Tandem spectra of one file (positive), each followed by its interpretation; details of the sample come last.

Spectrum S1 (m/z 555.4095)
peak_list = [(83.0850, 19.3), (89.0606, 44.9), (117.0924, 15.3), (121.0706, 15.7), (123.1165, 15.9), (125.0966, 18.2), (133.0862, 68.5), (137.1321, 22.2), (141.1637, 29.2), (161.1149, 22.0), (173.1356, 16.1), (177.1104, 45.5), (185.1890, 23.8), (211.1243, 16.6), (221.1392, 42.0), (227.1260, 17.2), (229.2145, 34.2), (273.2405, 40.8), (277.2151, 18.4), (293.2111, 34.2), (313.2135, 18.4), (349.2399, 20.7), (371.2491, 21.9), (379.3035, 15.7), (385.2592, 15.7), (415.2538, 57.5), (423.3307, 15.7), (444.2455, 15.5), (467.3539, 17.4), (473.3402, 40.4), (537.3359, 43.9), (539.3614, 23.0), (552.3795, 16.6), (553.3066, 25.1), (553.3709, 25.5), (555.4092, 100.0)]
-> Ion formula C28H59O10+; adduct and structure open. This scan alone may not settle the call. Observed at 6.3 min.

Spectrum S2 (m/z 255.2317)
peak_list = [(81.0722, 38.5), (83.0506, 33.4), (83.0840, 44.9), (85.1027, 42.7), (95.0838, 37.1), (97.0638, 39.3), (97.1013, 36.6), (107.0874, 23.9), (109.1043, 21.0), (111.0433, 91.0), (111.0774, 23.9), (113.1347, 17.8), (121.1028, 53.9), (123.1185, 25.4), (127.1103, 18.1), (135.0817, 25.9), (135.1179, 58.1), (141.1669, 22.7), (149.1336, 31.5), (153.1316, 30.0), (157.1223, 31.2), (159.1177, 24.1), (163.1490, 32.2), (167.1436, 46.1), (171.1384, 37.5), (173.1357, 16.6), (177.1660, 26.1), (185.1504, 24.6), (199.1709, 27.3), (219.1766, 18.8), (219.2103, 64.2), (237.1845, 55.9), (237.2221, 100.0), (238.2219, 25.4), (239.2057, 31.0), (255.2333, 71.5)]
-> Probably FA 16:1, C16H30O2, as [M+H]+. Observed at 6.3 min.

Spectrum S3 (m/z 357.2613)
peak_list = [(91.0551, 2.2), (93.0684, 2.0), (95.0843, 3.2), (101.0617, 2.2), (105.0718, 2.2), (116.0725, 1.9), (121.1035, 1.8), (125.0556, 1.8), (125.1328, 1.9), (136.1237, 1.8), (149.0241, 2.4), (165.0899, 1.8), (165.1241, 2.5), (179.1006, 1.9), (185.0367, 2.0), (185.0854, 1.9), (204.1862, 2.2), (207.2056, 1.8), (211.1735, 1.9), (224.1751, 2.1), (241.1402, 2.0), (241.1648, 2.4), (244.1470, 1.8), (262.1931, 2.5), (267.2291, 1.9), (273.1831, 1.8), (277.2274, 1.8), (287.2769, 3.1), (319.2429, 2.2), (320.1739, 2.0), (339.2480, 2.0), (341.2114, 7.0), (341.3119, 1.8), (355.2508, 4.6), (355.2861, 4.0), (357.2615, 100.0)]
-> Ion formula C18H38NaO5+; adduct and structure open. This ion alone may not settle the call. Observed at 6.3 min.

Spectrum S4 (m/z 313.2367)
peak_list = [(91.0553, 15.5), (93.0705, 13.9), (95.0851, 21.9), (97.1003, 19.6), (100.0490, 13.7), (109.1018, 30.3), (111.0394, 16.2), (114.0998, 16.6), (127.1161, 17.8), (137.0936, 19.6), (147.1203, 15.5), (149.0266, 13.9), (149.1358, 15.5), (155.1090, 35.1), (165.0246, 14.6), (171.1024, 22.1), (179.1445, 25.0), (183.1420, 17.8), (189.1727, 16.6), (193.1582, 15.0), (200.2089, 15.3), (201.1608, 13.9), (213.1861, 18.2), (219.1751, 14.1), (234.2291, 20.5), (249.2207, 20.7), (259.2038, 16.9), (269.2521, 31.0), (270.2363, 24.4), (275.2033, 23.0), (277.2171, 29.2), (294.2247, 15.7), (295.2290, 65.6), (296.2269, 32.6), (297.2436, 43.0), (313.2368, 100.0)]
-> Ion formula probably C18H33O4+. Observed at 6.4 min.

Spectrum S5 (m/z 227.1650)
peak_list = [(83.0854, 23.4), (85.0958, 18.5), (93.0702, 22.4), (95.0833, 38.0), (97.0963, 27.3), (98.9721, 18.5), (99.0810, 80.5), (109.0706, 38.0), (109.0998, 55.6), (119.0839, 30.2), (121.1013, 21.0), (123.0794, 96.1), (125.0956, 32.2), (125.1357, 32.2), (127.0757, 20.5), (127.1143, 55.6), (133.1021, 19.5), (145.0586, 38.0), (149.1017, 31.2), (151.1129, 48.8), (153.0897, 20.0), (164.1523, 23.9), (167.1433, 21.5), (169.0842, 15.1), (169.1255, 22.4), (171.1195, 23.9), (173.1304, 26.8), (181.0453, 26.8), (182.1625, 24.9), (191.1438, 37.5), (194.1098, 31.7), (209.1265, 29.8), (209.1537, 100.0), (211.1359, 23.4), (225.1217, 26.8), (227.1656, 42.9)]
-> Ion formula C13H23O3+; adduct and structure open. Observed at 6.4 min.

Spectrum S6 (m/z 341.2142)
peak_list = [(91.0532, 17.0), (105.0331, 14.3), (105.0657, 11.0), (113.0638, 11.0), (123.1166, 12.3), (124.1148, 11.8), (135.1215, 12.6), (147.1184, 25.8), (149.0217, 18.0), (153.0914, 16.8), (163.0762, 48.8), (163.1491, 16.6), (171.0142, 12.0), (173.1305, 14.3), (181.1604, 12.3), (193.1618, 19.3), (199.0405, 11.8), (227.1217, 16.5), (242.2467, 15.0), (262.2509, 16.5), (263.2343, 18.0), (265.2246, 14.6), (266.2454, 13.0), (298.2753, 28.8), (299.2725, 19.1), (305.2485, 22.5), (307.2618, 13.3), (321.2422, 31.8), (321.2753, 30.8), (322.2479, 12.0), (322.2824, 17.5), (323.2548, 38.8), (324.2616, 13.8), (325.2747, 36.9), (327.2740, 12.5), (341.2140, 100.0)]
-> Fragments with one fitting formula: 163.1491 C12H19+, 123.1166 C9H15+, 105.0657 C3H9N2O2+. Observed at 6.4 min.

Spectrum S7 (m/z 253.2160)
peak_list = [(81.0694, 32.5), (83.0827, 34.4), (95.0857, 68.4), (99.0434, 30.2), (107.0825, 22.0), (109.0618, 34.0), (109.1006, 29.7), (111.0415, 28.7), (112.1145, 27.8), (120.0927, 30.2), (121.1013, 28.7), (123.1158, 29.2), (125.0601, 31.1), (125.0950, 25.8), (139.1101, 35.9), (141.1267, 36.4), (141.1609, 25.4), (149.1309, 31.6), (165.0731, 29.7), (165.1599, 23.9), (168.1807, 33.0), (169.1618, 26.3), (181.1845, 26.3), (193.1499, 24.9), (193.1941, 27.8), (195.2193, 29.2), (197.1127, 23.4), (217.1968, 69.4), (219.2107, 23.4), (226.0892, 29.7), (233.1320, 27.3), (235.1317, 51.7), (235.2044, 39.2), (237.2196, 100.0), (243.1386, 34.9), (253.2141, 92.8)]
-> Losses from the precursor: H2O to 235.2044, C2H4O2 to 193.1941. Fragments with one fitting formula: 125.0601 C7H9O2+, 121.1013 C9H13+, 109.1006 C8H13+, 95.0857 C7H11+, 81.0694 C6H9+. Observed at 6.4 min.

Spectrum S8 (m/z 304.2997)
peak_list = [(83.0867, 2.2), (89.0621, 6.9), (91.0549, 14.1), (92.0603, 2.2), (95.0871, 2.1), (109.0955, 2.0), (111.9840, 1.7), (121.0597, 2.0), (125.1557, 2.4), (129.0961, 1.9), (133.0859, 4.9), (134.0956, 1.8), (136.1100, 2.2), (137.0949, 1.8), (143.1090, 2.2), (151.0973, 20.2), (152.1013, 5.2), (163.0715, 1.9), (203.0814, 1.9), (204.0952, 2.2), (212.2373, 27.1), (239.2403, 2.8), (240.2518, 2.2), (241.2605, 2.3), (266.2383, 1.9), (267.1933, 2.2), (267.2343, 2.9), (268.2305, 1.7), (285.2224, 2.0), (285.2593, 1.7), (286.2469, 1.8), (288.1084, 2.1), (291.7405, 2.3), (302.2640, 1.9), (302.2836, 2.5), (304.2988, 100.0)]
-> Ion formula C21H38N+; adduct and structure open. Observed at 6.5 min.

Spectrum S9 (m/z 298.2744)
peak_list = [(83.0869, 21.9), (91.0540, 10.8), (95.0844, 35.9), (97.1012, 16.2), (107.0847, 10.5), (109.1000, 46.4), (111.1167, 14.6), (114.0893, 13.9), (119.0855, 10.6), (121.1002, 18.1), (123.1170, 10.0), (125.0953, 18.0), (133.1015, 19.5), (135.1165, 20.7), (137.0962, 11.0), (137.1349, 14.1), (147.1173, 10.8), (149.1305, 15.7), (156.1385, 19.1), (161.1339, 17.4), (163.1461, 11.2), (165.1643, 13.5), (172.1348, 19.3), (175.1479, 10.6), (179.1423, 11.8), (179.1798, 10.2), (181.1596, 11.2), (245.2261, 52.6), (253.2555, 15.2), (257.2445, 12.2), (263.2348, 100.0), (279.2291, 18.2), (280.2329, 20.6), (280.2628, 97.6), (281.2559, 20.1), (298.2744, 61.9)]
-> Ion formula C18H36NO2+; adduct and structure open. This ion alone may not settle the call. Observed at 6.5 min.

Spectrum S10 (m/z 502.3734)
peak_list = [(83.0886, 7.2), (89.0599, 17.9), (109.0628, 8.6), (121.0645, 14.8, "C8H9O+"), (121.1012, 18.1, "C9H13+"), (133.0869, 29.4), (147.1142, 9.7), (149.0983, 16.9), (156.8900, 7.4), (159.0921, 7.8), (161.1318, 7.8, "C12H17+"), (164.1190, 7.4), (165.0921, 27.8, "C10H13O2+"), (177.1609, 7.5), (225.1156, 8.7), (229.1964, 7.7, "C17H25+"), (247.2072, 22.6, "C17H27O+"), (248.2111, 11.5), (271.1527, 6.9, "C14H23O5+"), (291.2303, 22.0), (315.1790, 7.8, "C16H27O6+"), (324.1988, 7.3), (359.2051, 51.8, "C18H31O7+"), (360.2094, 7.8), (404.3245, 6.8), (415.1841, 8.0), (421.3473, 8.4), (425.2983, 11.0), (433.1932, 9.7), (439.1979, 7.7), (443.2660, 8.9), (456.2127, 8.6), (485.3474, 88.2, "C27H49O7+ (NH3 lost)"), (486.3459, 43.1), (487.3513, 9.4), (502.3722, 100.0, "precursor")]
-> Ion formula probably C27H52NO7+. Observed at 6.8 min.
Structure candidates for C27H48O7 [M+NH4]+, most likely first: 38% CCCCCCCCCc1ccc(OCCOCCOCCOCCOCCOCCO)cc1; 11% CCCCCCCCCc1ccccc1OCCOCCOCCOCCOCCOCCO; 51% other

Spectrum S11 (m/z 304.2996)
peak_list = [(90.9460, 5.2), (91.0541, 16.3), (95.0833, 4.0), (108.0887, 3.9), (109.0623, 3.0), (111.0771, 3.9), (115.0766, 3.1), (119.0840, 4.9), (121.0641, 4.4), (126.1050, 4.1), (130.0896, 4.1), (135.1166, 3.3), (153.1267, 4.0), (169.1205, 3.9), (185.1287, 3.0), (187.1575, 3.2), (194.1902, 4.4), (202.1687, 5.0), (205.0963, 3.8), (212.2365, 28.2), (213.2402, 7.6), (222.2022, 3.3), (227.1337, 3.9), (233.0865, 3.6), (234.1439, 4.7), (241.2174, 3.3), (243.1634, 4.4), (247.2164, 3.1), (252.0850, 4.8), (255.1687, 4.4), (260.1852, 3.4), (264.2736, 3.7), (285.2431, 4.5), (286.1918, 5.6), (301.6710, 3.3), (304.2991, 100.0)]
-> Ion formula C21H38N+; adduct and structure open. Observed at 6.9 min.

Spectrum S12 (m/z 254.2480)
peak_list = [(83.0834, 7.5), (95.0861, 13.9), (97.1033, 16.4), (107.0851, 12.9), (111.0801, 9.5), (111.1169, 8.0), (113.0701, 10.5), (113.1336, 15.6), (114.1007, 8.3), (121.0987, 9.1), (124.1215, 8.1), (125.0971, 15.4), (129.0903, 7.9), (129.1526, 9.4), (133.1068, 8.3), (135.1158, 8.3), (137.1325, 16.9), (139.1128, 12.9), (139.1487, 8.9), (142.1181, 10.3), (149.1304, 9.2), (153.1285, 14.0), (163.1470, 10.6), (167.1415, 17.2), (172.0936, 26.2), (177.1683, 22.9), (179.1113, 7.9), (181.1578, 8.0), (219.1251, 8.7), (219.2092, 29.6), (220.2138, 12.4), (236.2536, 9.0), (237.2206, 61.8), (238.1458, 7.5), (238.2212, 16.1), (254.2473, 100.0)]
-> Ion formula C16H32NO+; adduct and structure open. Observed at 6.9 min.

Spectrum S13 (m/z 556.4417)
peak_list = [(89.0594, 15.7, "C4H9O2+"), (109.0672, 3.3), (125.0970, 6.2, "C8H13O+"), (133.0860, 25.3, "C6H13O3+"), (134.0919, 3.7), (164.1600, 3.7), (169.1929, 4.1), (175.1092, 5.1), (177.1153, 12.6, "C11H15NO+•"), (193.1183, 4.9), (199.1369, 5.6), (209.1177, 3.7, "C12H17O3+"), (211.1331, 4.5, "C12H19O3+"), (221.1426, 4.4), (243.1696, 3.4), (245.1353, 8.3), (253.1589, 3.5, "C18H21O+"), (255.1560, 4.6), (257.2481, 3.6, "C16H33O2+"), (258.1926, 3.5), (307.2557, 5.0), (311.2762, 3.7), (353.2974, 3.4), (369.2197, 3.4), (371.2351, 4.9), (495.3908, 4.2, "C26H55O8+ (C2H7NO lost)"), (499.3398, 4.0), (521.3869, 3.5), (523.3550, 4.2), (539.4149, 53.3, "C28H59O9+ (NH3 lost)"), (540.4196, 10.0), (543.3909, 6.5), (554.2954, 4.1), (554.4104, 5.6), (554.5107, 3.7), (556.4408, 100.0, "precursor")]
-> Ion formula probably C28H62NO9+. Observed at 6.9 min.

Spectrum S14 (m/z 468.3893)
peak_list = [(89.0589, 12.9), (93.0683, 5.0), (99.0445, 4.5, "C5H7O2+"), (99.1157, 7.1), (107.0721, 4.3), (133.0868, 19.3), (175.1123, 5.8, "C12H15O+"), (177.1109, 9.1), (181.0667, 4.6), (187.1166, 4.3), (189.1672, 5.9), (191.1135, 5.1), (193.0439, 8.5), (193.1609, 4.6), (195.1432, 6.5), (205.0862, 5.3), (221.1361, 9.0), (227.1317, 6.7), (249.1113, 10.6), (257.2455, 8.1), (274.1335, 4.8), (283.1775, 12.1), (301.2763, 8.7), (370.2836, 4.9), (432.3537, 5.1), (433.3051, 6.4), (433.3312, 7.3), (435.3139, 4.9), (449.3168, 7.6), (450.3414, 4.8), (451.2823, 6.7), (451.3628, 100.0, "C24H51O7+ (NH3 lost)"), (452.3654, 37.1), (453.3716, 9.6), (466.3235, 8.5), (468.3894, 47.4, "precursor")]
-> Ion formula probably C24H54NO7+. This ion alone may not settle the call. Observed at 6.9 min.

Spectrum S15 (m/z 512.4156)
peak_list = [(89.0602, 11.4, "C4H9O2+"), (99.1225, 4.4), (117.0211, 4.4), (117.0913, 10.2, "C6H13O2+"), (133.0856, 26.4, "C6H13O3+"), (137.1321, 4.3, "C10H17+"), (159.1202, 4.1), (177.1127, 11.1, "C8H17O4+"), (185.0989, 6.3), (201.1156, 4.3), (217.1428, 4.9, "C11H21O4+"), (221.1389, 6.3, "C10H21O5+"), (231.1094, 4.7), (235.2036, 5.2), (255.1718, 5.1), (257.2538, 11.1), (283.1765, 4.9, "C12H27O7+"), (294.2224, 4.8), (299.2071, 4.2), (301.2724, 6.1), (302.2687, 5.9), (317.2105, 4.5), (327.2040, 10.2), (419.3045, 4.8), (451.3694, 6.9), (473.3319, 4.8), (493.3550, 5.3), (495.3236, 4.3), (495.3883, 100.0, "C26H55O8+ (NH3 lost)"), (496.3905, 23.4), (497.3454, 8.9), (497.3842, 9.2), (499.3701, 8.0), (509.3466, 6.4), (510.3249, 8.2), (512.4146, 66.4, "precursor")]
-> Ion formula probably C26H58NO8+. This scan alone may not settle the call. Observed at 6.9 min.
Structure candidates for C26H54O8 [M+NH4]+, most likely first: 24% Dodecylheptaglycol, CCCCCCCCCCCCOCCOCCOCCOCCOCCOCCOCCO; 3% CCCCCCOCCOCCOCCOCCOCCOCCOCCOCCCCCC; 73% other

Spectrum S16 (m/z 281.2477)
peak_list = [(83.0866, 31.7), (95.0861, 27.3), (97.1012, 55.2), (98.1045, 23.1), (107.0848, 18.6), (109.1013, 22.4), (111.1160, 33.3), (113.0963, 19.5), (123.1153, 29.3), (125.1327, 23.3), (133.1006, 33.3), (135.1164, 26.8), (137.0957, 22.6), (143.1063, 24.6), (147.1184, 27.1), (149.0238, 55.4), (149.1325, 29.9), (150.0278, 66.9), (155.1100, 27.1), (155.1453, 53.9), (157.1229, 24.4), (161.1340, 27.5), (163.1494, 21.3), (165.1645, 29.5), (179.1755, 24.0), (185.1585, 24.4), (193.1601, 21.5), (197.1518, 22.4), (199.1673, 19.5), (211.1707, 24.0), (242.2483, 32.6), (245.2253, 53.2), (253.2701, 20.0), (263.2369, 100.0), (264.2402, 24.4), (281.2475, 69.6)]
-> Ion formula C18H33O2+; adduct and structure open. Observed at 7.0 min.

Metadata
Listed for the study as a whole: Homo sapiens, environmental samples
Mass spectrometer: maXis
Preparation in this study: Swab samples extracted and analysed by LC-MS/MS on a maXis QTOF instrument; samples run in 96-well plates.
Sample: material: house wall surface
Title: Amazon skin and environmental samples
